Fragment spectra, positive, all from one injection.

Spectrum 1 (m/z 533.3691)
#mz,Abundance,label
153.127,100,C10H17O+
181.158,67,C12H21O+
171.137,54,C10H19O2+
199.169,46,C12H23O2+
163.148,39,C12H19+
135.119,25,
154.133,10,
182.162,9,
97.065,7,C6H9O+
200.173,7,
Tentatively CCCCCCCCCC(CC(=O)OC(CCCCCCC)CC(=O)O)OC1OC(C)C(O)C(O)C1O or a related isomer (C28H52O9, [M+H]+). Class: Fatty Acyls. RT = 484 s.
Candidates for C28H52O9 [M+H]+, with the chance of each: CCCCCCCCCC(CC(=O)OC(CCCCCCC)CC(=O)O)OC1OC(C)C(O)C(O)C1O, p=0.26; CCCCCCCCCC(CC(=O)O)OC(=O)CC(CCCCCCC)OC1OC(C)C(O)C(O)C1O, p=0.18; something else, p=0.56

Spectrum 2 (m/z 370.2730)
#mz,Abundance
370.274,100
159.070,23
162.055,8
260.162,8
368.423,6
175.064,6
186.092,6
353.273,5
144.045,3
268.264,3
Tentative composition C24H36NO2+. RT = 491 s

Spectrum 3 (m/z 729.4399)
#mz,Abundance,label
729.441,100,C36H66NaO13+ (precursor)
437.325,22,C26H45O5+
315.104,19,C12H20NaO8+
531.279,9,C26H43O11+
583.383,7,C32H55O9+
438.328,5,
239.161,4,C12H24NaO3+
584.387,4,
532.284,3,
385.219,2,C18H34NaO7+
C36H66NaO13+; most likely C36H66O13 as [M+Na]+. No structure assigned. Class: Fatty Acyls. RT = 491 s.
Candidates for C36H66O13 [M+Na]+, with the chance of each: CCCCCCCCCC(CC(=O)O)OC(=O)CC(CCCCCCCCC)OC1OC(C)C(O)C(O)C1OC1OC(C)C(O)C(O)C1O, p=0.48; something else, p=0.52

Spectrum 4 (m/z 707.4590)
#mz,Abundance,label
293.123,100,C12H21O8+
199.169,87,C12H23O2+
181.159,63,C12H21O+
239.091,56,C12H15O5+
147.065,48,C6H11O4+
275.111,40,C12H19O7+
129.055,38,C6H9O3+
163.148,37,C12H19+
257.102,30,C12H17O6+
171.065,22,C8H11O4+
Tentatively CCCCCCCCCC(CC(=O)O)OC(=O)CC(CCCCCCCCC)OC1OC(C)C(O)C(O)C1OC1OC(C)C(O)C(O)C1O or a related isomer (C36H66O13, [M+H]+). Class: Fatty Acyls. RT = 492 s.
Candidates for C36H66O13 [M+H]+, with the chance of each: CCCCCCCCCC(CC(=O)O)OC(=O)CC(CCCCCCCCC)OC1OC(C)C(O)C(O)C1OC1OC(C)C(O)C(O)C1O, p=0.14; something else, p=0.86

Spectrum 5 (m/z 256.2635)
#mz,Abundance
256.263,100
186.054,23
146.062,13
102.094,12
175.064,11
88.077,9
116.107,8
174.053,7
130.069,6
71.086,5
Tentative composition C16H34NO+. This scan alone may not settle the call. RT = 494 s

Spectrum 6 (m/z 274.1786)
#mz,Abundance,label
274.180,100,C17H24NO2+ (precursor)
175.063,61,C10H9NO2+•
188.070,13,C11H10NO2+
189.076,9,
172.077,9,
146.059,8,C9H8NO+
163.113,5,
98.986,5,
175.023,4,
179.070,4,
C17H24NO2+; most likely C17H23NO2 as [M+H]+. No structure assigned. RT = 511 s.
Candidates for C17H23NO2 [M+H]+, with the chance of each: 3-hydroxy-2-octyl-1H-quinolin-4-one, CCCCCCCCc1nc2ccccc2c(O)c1O (in silico), p=0.06; 1-hydroxy-2-octylquinolin-4-one, CCCCCCCCc1cc(=O)c2ccccc2n1O, p=0.06; something else, p=0.88

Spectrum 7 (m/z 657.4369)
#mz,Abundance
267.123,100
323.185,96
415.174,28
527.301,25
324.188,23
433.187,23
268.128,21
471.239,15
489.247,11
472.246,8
Tentative composition C39H61O8+. This scan alone may not settle the call. RT = 512 s

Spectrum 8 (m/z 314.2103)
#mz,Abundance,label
314.211,100,C20H28NO2+ (precursor)
175.062,41,C10H9NO2+•
188.070,14,C11H10NO2+
174.057,7,
268.095,6,
149.134,6,
172.082,5,
136.056,4,
146.065,4,
97.103,4,
C20H28NO2+; most likely C20H27NO2 as [M+H]+. No structure assigned. Class: Quinolines and derivatives. RT = 514 s

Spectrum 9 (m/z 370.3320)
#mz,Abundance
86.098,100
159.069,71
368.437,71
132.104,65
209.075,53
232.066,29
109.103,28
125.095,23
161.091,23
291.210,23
The ion is C22H44NO3+. This scan alone may not settle the call. Some main peaks are unassigned, so the spectrum may be mixed. RT = 535 s

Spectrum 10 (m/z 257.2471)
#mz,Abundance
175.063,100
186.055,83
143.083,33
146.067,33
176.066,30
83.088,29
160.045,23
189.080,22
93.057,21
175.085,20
Tentative composition C16H33O2+. This scan alone may not settle the call. Some main peaks are unassigned, so the spectrum may be mixed. RT = 539 s

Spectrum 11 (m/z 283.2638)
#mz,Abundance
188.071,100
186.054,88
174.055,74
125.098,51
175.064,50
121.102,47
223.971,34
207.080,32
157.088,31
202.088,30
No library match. No formula scored well. RT = 544 s

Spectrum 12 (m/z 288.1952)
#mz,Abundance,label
288.195,100,C18H26NO2+ (precursor)
175.063,23,C10H9NO2+•
176.067,5,
186.055,5,
187.059,3,
188.068,3,
189.076,3,
286.183,3,
133.051,2,
278.184,2,
The ion is C18H26NO2+. This scan alone may not settle the call. RT = 547 s

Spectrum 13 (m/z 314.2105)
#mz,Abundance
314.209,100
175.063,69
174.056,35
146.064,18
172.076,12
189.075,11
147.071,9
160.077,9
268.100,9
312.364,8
C20H28NO2+; most likely C20H27NO2 as [M+H]+. No structure assigned. RT = 549 s

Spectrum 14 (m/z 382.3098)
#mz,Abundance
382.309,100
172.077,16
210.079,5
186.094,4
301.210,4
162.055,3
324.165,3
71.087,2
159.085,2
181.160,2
Tentative composition C26H40NO+. This scan alone may not settle the call. RT = 554 s

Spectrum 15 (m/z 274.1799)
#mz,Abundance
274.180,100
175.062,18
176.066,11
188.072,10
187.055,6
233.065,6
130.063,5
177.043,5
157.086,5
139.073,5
Tentative composition C17H24NO2+. This scan alone may not settle the call. RT = 566 s

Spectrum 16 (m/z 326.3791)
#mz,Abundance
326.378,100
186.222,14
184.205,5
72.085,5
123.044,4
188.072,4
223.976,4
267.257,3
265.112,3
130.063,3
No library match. No formula scored well. Low-mass fragments fit 123.044 C7H7O2+. RT = 566 s

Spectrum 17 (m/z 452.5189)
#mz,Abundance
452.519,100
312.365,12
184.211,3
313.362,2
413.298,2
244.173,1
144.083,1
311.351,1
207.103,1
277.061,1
Tentative composition C31H66N+. This scan alone may not settle the call. RT = 578 s

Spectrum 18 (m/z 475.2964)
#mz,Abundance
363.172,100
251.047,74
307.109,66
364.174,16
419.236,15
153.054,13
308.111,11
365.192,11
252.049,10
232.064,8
Tentative composition C28H44O4P+. RT = 582 s

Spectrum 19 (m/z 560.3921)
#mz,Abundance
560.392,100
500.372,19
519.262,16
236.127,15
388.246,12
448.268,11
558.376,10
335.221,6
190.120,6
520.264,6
Tentative composition C31H55NNaO6+. This scan alone may not settle the call. RT = 587 s

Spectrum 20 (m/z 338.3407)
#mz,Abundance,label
97.102,100,
338.342,99,C22H44NO+ (precursor)
135.117,99,
114.092,96,
121.102,89,
83.086,79,C6H11+
111.080,74,C7H11O+
149.131,73,C11H17+
303.303,63,C22H39+
163.147,54,C12H19+
The ion is C22H44NO+. Class: Fatty Acyls. RT = 596 s

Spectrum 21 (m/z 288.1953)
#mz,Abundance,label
288.195,100,C18H26NO2+ (precursor)
175.062,33,C10H9NO2+•
188.071,5,
176.066,4,
186.055,4,
187.058,4,
146.059,3,C9H8NO+
147.065,2,
286.182,2,
189.075,2,
The ion is C18H26NO2+. This scan alone may not settle the call. RT = 603 s

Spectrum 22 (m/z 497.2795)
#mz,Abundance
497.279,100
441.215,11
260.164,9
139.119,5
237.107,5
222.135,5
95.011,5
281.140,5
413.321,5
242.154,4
Tentative composition C24H41N4O5S+. This scan alone may not settle the call. RT = 611 s

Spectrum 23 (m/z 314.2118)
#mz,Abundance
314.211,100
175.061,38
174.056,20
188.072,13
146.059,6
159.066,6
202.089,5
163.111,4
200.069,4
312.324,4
The ion is C20H28NO2+. This scan alone may not settle the call. RT = 612 s

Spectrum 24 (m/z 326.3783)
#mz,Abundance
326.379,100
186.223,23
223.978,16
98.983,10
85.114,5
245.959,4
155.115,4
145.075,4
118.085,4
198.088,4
The ion is C22H48N+. This scan alone may not settle the call. RT = 625 s

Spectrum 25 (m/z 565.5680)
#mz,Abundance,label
310.310,100,C20H40NO+
282.280,90,
327.337,43,C20H43N2O+
281.294,34,C18H37N2+
299.308,32,
288.194,19,
565.565,19,C36H73N2O2+ (precursor)
311.321,18,
309.325,17,C20H41N2+
283.286,14,
Likely N-[2-(hexadecanoylamino)ethyl]octadecanamide, CCCCCCCCCCCCCCCCCC(=O)NCCNC(=O)CCCCCCCCCCCCCCC or a close isomer (C36H72N2O2, [M+H]+). RT = 628 s.
Candidates for C36H72N2O2 [M+H]+, with the chance of each: N-[2-(hexadecanoylamino)ethyl]octadecanamide, CCCCCCCCCCCCCCCCCC(=O)NCCNC(=O)CCCCCCCCCCCCCCC, p=0.70; something else, p=0.30

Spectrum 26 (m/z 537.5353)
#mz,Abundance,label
282.279,100,C18H36NO+
299.305,33,C18H39N2O+
283.282,21,
281.294,20,C18H37N2+
497.280,7,
300.307,7,
537.537,5,C34H69N2O2+ (precursor)
364.175,4,
363.174,4,
C34H69N2O2+; most likely C34H68N2O2 as [M+H]+. No structure assigned. This scan alone may not settle the call. RT = 637 s.
Candidates for C34H68N2O2 [M+H]+, with the chance of each: N-[2-(hexadecanoylamino)ethyl]hexadecanamide, CCCCCCCCCCCCCCCC(=O)NCCNC(=O)CCCCCCCCCCCCCCC, p=0.28; 2-hexyl-N-[2-(2-hexyldecanoylamino)ethyl]decanamide, CCCCCCCCC(CCCCCC)C(=O)NCCNC(=O)C(CCCCCC)CCCCCCCC, p=0.06; something else, p=0.66

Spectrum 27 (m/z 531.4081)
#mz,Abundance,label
105.000,100,C3H5O2S+
345.210,13,
85.103,10,
73.029,7,C3H5O2+
531.408,7,C30H59O5S+ (precursor)
291.201,6,
177.021,5,C6H9O4S+
106.003,5,
106.996,4,
129.037,4,C6H9OS+
Tentatively CCCCCCCCCCCCOC(=O)CCSCCC(=O)OCCCCCCC(O)CCCCC or a related isomer (C30H58O5S, [M+H]+). This scan alone may not settle the call. RT = 643 s.
Candidates for C30H58O5S [M+H]+, with the chance of each: Didodecyl 3,3'-sulphinylbispropionate, CCCCCCCCCCCCOC(=O)CC[S+]([O-])CCC(=O)OCCCCCCCCCCCC, p=0.19; CCCCCCCCCCCCOC(=O)CCSCCC(=O)OCCCCCCC(O)CCCCC, p=0.06; CCCCCCCCCCCCOC(=O)CCSCC(O)C(=O)OCCCCCCCCCCCC, p=0.06; something else, p=0.69

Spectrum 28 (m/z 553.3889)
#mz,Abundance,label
313.180,100,C15H30NaO3S+
553.390,42,C30H58NaO5S+ (precursor)
314.184,13,
315.179,7,
263.197,5,C15H28NaO2+
551.633,5,
312.172,4,
Tentative composition C30H58NaO5S+. RT = 644 s.
Candidates for C30H58O5S [M+Na]+, with the chance of each: Didodecyl 3,3'-sulphinylbispropionate, CCCCCCCCCCCCOC(=O)CC[S+]([O-])CCC(=O)OCCCCCCCCCCCC, p=0.37; something else, p=0.63

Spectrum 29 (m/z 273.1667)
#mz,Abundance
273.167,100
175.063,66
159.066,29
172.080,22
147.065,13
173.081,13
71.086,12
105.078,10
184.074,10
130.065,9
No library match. No formula scored well. RT = 655 s

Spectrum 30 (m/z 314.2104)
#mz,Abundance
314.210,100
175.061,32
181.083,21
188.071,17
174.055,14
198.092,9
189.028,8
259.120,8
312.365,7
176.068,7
C20H28NO2+; most likely C20H27NO2 as [M+H]+. No structure assigned. RT = 658 s

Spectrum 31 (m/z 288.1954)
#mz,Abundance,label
288.196,100,C18H26NO2+ (precursor)
175.063,35,C10H9NO2+•
176.067,11,
188.071,6,C11H10NO2+
286.182,4,
187.059,3,
159.068,3,
214.123,2,
210.078,2,
216.103,2,
The ion is C18H26NO2+. This scan alone may not settle the call. RT = 676 s

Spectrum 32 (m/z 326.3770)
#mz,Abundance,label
326.377,100,C22H48N+ (precursor)
186.222,20,C12H28N+
187.224,6,
93.043,3,
184.208,3,
111.083,2,
218.115,2,
243.126,2,
268.223,2,
100.076,2,
Likely Didecyl-dimethylammonium, CCCCCCCCCC[N+](C)(C)CCCCCCCCCC or a close isomer (C22H48N, [M]+). Class: Organonitrogen compounds. RT = 703 s.
Candidates for C22H48N [M]+, with the chance of each: Didecyl-dimethylammonium, CCCCCCCCCC[N+](C)(C)CCCCCCCCCC, p=0.33; something else, p=0.67

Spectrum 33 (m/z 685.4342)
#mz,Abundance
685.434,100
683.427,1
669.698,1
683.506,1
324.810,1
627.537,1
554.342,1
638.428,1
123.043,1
The ion is C42H63NaO4P+. Another ion of the same compound would help confirm this. RT = 724 s

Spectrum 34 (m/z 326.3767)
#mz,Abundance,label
326.377,100,C22H48N+ (precursor)
186.222,30,C12H28N+
229.103,6,
123.043,4,
184.207,3,
125.022,3,
104.997,3,
211.086,2,
187.225,2,
158.062,2,
C22H48N+; most likely C22H48N as [M]+. No structure assigned. RT = 730 s.
Candidates for C22H48N [M]+, with the chance of each: Didecyl-dimethylammonium, CCCCCCCCCC[N+](C)(C)CCCCCCCCCC, p=0.30; something else, p=0.70

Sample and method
Species: Pseudomonas aeruginosa
Acquired on: impact
Medium: LB
Setting: static 24-well plate, 37 C
Time: 72 h
Strain: PAO1
Project: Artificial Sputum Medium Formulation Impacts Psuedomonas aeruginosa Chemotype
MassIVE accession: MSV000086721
